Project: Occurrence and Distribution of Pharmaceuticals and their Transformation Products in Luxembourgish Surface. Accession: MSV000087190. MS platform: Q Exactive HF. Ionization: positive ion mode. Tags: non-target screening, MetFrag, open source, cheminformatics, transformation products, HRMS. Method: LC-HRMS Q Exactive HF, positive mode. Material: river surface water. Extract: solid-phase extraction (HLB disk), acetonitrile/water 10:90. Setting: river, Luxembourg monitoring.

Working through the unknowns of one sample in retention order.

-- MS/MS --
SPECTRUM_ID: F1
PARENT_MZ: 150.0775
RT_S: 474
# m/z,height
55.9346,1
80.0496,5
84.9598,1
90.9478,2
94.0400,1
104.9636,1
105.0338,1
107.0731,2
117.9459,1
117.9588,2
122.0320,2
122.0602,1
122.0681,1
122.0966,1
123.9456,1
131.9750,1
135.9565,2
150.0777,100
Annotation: Best ion formula, uncertain: C6H8N5+.

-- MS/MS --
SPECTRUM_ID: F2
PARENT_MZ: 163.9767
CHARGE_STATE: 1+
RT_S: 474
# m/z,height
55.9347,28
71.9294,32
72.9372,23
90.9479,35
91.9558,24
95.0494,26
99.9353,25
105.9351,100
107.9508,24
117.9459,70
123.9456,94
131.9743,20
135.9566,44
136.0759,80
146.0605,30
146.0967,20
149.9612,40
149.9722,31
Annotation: Reads as inorganic or metal-containing ion. Confidence 0.80.

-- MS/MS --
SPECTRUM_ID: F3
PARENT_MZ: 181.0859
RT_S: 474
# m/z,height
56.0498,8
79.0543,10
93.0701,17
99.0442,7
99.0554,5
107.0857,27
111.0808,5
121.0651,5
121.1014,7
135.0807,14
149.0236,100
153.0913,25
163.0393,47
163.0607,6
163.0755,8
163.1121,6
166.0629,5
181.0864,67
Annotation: Composition C10H13O3+; not identified further.
